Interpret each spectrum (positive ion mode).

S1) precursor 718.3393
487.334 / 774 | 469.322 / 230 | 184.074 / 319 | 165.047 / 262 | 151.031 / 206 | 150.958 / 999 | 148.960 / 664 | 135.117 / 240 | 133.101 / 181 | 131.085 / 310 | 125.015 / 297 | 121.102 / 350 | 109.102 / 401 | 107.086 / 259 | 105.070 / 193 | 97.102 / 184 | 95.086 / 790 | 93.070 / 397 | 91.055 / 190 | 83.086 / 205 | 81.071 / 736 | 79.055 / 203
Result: Small ions: 133.101 C10H13+, 131.085 C10H11+, 121.102 C9H13+, 109.102 C8H13+, 107.086 C8H11+, 105.070 C8H9+, 97.102 C7H13+, 95.086 C7H11+, 93.070 C7H9+, 91.055 C7H7+, 83.086 C6H11+, 81.071 C6H9+, 79.055 C6H7+. No confident formula. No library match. Elutes at 10.2 min.

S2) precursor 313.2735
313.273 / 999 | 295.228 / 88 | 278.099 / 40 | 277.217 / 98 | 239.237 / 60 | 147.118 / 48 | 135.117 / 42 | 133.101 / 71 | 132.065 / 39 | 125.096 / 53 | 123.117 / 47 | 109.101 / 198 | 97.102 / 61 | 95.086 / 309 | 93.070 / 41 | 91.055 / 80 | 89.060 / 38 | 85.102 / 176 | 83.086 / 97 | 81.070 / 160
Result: A weak lead: MG 16:0, C19H38O4, [M+H-H2O]+. Elutes at 10.2 min.
Assigned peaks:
  313.273: precursor
  239.237: C16H31O+
  147.118: C11H15+
  135.117: C10H15+
  133.101: C10H13+
  125.096: C8H13O+
  123.117: C9H15+
  109.101: C8H13+
  97.102: C7H13+
  95.086: C7H11+
  93.070: C7H9+
  91.055: C7H7+
  85.102: C6H13+
  83.086: C6H11+
  81.070: C6H9+

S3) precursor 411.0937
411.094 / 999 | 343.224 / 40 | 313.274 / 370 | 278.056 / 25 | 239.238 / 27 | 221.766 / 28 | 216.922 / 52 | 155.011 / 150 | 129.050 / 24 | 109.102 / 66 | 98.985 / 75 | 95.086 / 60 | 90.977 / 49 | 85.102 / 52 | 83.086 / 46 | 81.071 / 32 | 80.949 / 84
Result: Small ions: 109.102 C8H13+, 95.086 C7H11+, 85.102 C6H13+, 83.086 C6H11+, 81.071 C6H9+. No confident formula. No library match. Elutes at 10.5 min.

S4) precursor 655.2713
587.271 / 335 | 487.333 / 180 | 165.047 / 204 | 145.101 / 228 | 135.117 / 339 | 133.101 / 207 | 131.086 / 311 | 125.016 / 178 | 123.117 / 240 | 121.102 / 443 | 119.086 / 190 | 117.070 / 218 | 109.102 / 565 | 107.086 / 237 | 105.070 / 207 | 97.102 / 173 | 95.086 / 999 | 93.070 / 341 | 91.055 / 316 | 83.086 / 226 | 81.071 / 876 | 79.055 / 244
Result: Formula candidates: C30H43N2O14+ 0.58. If right, neutral C30H39NO14, [M+NH4]+. Assuming C30H43N2O14+: main product ions: 587.271 C28H43O13+, 145.101 C11H13+, 135.117 C10H15+, 133.101 C10H13+, 131.086 C10H11+, 123.117 C9H15+, 121.102 C9H13+, 119.086 C9H11+, 117.070 C9H9+, 109.102 C8H13+, 107.086 C8H11+, 105.070 C8H9+, 97.102 C7H13+, 95.086 C7H11+, 93.070 C7H9+, 91.055 C7H7+, 83.086 C6H11+, 81.071 C6H9+, 79.055 C6H7+. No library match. Elutes at 10.7 min.

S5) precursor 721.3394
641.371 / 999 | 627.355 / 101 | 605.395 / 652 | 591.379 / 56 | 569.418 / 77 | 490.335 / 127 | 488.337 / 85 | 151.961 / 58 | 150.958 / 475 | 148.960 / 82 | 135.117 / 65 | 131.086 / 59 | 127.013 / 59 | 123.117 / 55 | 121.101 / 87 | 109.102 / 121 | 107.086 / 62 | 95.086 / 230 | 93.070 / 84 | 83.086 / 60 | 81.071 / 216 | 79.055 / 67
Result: Small ions: 135.117 C10H15+, 131.086 C10H11+, 123.117 C9H15+, 121.101 C9H13+, 109.102 C8H13+, 107.086 C8H11+, 95.086 C7H11+, 93.070 C7H9+, 83.086 C6H11+, 81.071 C6H9+, 79.055 C6H7+. No confident formula. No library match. Elutes at 10.7 min.

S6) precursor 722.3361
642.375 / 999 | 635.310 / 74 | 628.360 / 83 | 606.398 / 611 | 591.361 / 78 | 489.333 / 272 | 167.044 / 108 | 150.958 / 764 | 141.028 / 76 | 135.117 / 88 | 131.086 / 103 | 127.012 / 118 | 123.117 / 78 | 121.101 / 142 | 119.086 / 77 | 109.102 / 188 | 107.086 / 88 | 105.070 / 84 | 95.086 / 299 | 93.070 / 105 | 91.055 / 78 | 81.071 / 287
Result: Small ions: 135.117 C10H15+, 131.086 C10H11+, 123.117 C9H15+, 121.101 C9H13+, 119.086 C9H11+, 109.102 C8H13+, 107.086 C8H11+, 105.070 C8H9+, 95.086 C7H11+, 93.070 C7H9+, 91.055 C7H7+, 81.071 C6H9+. No confident formula. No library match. Elutes at 10.7 min.

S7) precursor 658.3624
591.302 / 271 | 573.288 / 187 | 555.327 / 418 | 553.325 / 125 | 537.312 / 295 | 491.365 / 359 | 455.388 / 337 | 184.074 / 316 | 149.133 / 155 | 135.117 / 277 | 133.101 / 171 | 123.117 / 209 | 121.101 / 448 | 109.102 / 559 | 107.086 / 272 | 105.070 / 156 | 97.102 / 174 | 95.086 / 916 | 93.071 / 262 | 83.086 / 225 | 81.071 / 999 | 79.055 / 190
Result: Small ions: 149.133 C11H17+, 135.117 C10H15+, 133.101 C10H13+, 123.117 C9H15+, 121.101 C9H13+, 109.102 C8H13+, 107.086 C8H11+, 105.070 C8H9+, 97.102 C7H13+, 95.086 C7H11+, 93.071 C7H9+, 83.086 C6H11+, 81.071 C6H9+, 79.055 C6H7+. No confident formula. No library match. Elutes at 10.7 min.

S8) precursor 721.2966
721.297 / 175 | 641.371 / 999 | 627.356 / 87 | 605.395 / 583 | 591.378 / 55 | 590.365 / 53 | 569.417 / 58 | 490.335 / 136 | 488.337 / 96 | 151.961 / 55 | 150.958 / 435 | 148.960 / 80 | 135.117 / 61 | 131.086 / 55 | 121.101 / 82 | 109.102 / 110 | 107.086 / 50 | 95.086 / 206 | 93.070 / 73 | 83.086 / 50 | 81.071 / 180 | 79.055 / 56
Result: Small ions: 135.117 C10H15+, 131.086 C10H11+, 121.101 C9H13+, 109.102 C8H13+, 107.086 C8H11+, 95.086 C7H11+, 93.070 C7H9+, 81.071 C6H9+, 79.055 C6H7+. No confident formula. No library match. Elutes at 10.7 min.

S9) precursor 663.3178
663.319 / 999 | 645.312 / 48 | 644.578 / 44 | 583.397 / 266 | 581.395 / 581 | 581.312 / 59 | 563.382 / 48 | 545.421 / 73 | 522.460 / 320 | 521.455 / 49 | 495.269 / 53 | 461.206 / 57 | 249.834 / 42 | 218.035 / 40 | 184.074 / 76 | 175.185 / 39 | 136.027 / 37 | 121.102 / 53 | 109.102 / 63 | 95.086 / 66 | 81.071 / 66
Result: Small ions: 121.102 C9H13+, 109.102 C8H13+, 95.086 C7H11+, 81.071 C6H9+. No confident formula. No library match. Elutes at 10.7 min.

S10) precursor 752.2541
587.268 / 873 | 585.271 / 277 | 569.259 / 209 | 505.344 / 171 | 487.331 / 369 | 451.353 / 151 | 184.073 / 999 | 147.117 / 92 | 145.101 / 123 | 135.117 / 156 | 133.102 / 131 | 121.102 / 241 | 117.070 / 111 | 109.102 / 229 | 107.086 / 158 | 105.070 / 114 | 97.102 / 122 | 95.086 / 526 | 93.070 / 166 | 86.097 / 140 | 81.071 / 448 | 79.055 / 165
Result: Small ions: 147.117 C11H15+, 135.117 C10H15+, 133.102 C10H13+, 121.102 C9H13+, 117.070 C9H9+, 109.102 C8H13+, 107.086 C8H11+, 105.070 C8H9+, 97.102 C7H13+, 95.086 C7H11+, 93.070 C7H9+, 86.097 C5H12N+, 81.071 C6H9+, 79.055 C6H7+. No confident formula. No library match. Elutes at 10.8 min.

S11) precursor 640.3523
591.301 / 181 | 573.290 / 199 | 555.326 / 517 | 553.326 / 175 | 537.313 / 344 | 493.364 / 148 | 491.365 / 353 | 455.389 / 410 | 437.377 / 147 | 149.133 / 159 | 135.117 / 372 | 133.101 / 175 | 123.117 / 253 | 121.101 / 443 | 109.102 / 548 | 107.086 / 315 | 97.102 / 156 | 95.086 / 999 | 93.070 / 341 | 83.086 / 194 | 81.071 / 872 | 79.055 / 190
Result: Small ions: 149.133 C11H17+, 135.117 C10H15+, 133.101 C10H13+, 123.117 C9H15+, 121.101 C9H13+, 109.102 C8H13+, 107.086 C8H11+, 97.102 C7H13+, 95.086 C7H11+, 93.070 C7H9+, 83.086 C6H11+, 81.071 C6H9+, 79.055 C6H7+. Formula candidates: C33H56NO7P2+ 0.31. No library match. Elutes at 11.1 min.

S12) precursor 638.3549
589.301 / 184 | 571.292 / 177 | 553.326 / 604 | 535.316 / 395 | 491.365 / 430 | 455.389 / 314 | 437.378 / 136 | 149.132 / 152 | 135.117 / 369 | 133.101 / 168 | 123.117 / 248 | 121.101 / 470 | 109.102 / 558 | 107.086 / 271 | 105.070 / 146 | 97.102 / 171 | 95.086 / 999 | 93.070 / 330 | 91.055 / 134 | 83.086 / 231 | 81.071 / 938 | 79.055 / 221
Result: Small ions: 135.117 C10H15+, 133.101 C10H13+, 123.117 C9H15+, 121.101 C9H13+, 109.102 C8H13+, 107.086 C8H11+, 105.070 C8H9+, 97.102 C7H13+, 95.086 C7H11+, 93.070 C7H9+, 91.055 C7H7+, 83.086 C6H11+, 81.071 C6H9+, 79.055 C6H7+. Formula candidates: C33H52NO11+ 0.27. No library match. Elutes at 11.1 min.

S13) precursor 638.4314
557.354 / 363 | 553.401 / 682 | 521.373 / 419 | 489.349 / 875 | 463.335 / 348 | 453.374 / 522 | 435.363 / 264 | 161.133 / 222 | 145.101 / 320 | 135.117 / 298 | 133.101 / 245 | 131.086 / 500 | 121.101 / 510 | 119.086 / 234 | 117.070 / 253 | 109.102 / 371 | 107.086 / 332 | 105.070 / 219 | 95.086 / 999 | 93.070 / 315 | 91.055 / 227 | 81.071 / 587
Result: Small ions: 161.133 C12H17+, 145.101 C11H13+, 135.117 C10H15+, 133.101 C10H13+, 131.086 C10H11+, 121.101 C9H13+, 119.086 C9H11+, 117.070 C9H9+, 109.102 C8H13+, 107.086 C8H11+, 105.070 C8H9+, 95.086 C7H11+, 93.070 C7H9+, 91.055 C7H7+, 81.071 C6H9+. Formula candidates: C32H66NO7P2+ 0.27. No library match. Elutes at 11.2 min.

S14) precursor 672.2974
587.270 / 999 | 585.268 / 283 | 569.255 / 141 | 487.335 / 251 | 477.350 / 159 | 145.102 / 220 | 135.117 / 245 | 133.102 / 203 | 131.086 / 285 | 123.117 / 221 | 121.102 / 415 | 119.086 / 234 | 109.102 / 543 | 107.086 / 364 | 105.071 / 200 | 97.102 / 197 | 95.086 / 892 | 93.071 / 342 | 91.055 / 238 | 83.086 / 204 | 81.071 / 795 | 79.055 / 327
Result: Small ions: 145.102 C11H13+, 135.117 C10H15+, 133.102 C10H13+, 131.086 C10H11+, 123.117 C9H15+, 121.102 C9H13+, 119.086 C9H11+, 109.102 C8H13+, 107.086 C8H11+, 105.071 C8H9+, 97.102 C7H13+, 95.086 C7H11+, 93.071 C7H9+, 91.055 C7H7+, 83.086 C6H11+, 81.071 C6H9+, 79.055 C6H7+. Formula candidates: C42H42NO7+ 0.10. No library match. Elutes at 11.2 min.

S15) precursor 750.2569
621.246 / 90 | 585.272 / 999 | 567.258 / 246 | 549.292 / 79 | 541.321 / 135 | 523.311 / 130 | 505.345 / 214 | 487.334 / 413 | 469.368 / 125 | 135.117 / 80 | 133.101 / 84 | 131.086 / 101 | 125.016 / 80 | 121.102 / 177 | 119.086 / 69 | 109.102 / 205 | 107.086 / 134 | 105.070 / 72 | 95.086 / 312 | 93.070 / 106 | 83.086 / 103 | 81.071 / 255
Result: Small ions: 135.117 C10H15+, 133.101 C10H13+, 131.086 C10H11+, 121.102 C9H13+, 119.086 C9H11+, 109.102 C8H13+, 107.086 C8H11+, 105.070 C8H9+, 95.086 C7H11+, 93.070 C7H9+, 83.086 C6H11+, 81.071 C6H9+. No confident formula. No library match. Elutes at 11.4 min.

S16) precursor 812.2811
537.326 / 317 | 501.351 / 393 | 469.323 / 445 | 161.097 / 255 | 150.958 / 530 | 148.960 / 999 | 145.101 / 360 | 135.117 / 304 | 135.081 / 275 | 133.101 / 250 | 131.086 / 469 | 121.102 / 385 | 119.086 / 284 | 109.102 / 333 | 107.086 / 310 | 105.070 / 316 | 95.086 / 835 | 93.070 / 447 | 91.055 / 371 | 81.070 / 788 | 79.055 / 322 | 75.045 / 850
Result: Small ions: 145.101 C11H13+, 135.117 C10H15+, 135.081 C9H11O+, 133.101 C10H13+, 131.086 C10H11+, 121.102 C9H13+, 119.086 C9H11+, 109.102 C8H13+, 107.086 C8H11+, 105.070 C8H9+, 95.086 C7H11+, 93.070 C7H9+, 91.055 C7H7+, 81.070 C6H9+, 79.055 C6H7+, 75.045 C3H7O2+. No confident formula. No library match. Elutes at 11.5 min.

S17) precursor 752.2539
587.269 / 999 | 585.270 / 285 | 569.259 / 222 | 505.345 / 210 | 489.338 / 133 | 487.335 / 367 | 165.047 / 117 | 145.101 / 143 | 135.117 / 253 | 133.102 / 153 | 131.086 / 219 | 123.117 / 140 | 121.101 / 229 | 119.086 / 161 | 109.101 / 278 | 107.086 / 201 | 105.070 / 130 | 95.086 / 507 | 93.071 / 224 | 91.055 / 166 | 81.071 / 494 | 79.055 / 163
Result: Small ions: 145.101 C11H13+, 135.117 C10H15+, 133.102 C10H13+, 131.086 C10H11+, 123.117 C9H15+, 121.101 C9H13+, 119.086 C9H11+, 109.101 C8H13+, 107.086 C8H11+, 105.070 C8H9+, 95.086 C7H11+, 93.071 C7H9+, 91.055 C7H7+, 81.071 C6H9+, 79.055 C6H7+. No confident formula. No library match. Elutes at 11.5 min.

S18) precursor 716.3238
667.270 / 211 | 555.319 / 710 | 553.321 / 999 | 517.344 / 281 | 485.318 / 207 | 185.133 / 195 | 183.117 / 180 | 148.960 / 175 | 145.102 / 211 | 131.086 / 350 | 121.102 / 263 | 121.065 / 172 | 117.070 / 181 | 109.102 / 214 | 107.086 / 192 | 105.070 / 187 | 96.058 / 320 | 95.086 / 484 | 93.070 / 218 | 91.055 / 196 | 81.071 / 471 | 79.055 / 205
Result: Small ions: 145.102 C11H13+, 131.086 C10H11+, 121.102 C9H13+, 121.065 C8H9O+, 117.070 C9H9+, 109.102 C8H13+, 107.086 C8H11+, 105.070 C8H9+, 95.086 C7H11+, 93.070 C7H9+, 91.055 C7H7+, 81.071 C6H9+, 79.055 C6H7+. No confident formula. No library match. Elutes at 11.5 min.

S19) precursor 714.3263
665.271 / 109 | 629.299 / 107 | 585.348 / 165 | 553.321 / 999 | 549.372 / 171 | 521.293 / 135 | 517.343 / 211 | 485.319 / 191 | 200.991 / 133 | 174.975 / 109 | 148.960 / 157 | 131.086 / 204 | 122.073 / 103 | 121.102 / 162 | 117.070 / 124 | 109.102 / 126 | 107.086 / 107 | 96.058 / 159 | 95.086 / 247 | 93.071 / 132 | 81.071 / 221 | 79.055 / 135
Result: Small ions: 131.086 C10H11+, 121.102 C9H13+, 117.070 C9H9+, 109.102 C8H13+, 107.086 C8H11+, 95.086 C7H11+, 93.071 C7H9+, 81.071 C6H9+, 79.055 C6H7+. No confident formula. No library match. Elutes at 11.5 min.

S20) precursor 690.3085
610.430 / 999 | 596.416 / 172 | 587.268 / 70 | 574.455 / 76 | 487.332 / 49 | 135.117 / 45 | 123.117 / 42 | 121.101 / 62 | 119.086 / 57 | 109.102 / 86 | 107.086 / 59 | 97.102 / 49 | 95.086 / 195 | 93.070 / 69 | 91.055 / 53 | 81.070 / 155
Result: Small ions: 121.101 C9H13+, 119.086 C9H11+, 109.102 C8H13+, 107.086 C8H11+, 95.086 C7H11+, 93.070 C7H9+, 91.055 C7H7+, 81.070 C6H9+. No confident formula. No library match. Elutes at 11.9 min.

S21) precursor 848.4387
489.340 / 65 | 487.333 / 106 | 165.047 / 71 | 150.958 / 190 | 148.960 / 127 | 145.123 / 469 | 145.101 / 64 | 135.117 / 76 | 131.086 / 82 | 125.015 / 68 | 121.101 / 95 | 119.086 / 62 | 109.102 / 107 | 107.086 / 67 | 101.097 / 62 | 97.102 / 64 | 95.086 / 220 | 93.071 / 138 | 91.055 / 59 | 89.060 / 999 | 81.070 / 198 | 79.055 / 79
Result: Small ions: 145.123 C8H17O2+, 145.101 C11H13+, 135.117 C10H15+, 131.086 C10H11+, 121.101 C9H13+, 119.086 C9H11+, 109.102 C8H13+, 107.086 C8H11+, 101.097 C6H13O+, 97.102 C7H13+, 95.086 C7H11+, 93.071 C7H9+, 91.055 C7H7+, 89.060 C4H9O2+, 81.070 C6H9+, 79.055 C6H7+. No confident formula. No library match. Elutes at 12.4 min.

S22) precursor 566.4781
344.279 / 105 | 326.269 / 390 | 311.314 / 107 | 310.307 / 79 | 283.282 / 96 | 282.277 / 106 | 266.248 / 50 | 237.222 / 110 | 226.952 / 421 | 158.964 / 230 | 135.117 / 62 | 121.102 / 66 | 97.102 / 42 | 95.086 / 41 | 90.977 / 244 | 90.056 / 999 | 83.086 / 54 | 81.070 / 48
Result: Likely formula C34H63NO5 ([M+H]+, ion C34H64NO5+). Elutes at 12.5 min.

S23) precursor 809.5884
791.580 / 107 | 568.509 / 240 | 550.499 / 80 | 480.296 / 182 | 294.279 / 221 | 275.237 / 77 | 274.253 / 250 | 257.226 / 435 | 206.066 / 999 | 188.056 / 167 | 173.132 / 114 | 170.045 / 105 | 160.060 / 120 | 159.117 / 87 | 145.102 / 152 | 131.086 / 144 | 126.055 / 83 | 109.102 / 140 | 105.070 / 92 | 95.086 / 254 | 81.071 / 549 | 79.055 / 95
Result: Neutral losses: H2O to 791.580. Small ions: 145.102 C11H13+, 131.086 C10H11+, 126.055 C6H8NO2+, 109.102 C8H13+, 105.070 C8H9+, 95.086 C7H11+, 81.071 C6H9+, 79.055 C6H7+. No confident formula. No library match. Elutes at 13.1 min.

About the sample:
Instrument: Q Exactive
Study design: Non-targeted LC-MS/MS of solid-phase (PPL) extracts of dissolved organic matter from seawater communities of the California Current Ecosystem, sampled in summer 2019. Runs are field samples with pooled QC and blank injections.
Run type: blank
Project: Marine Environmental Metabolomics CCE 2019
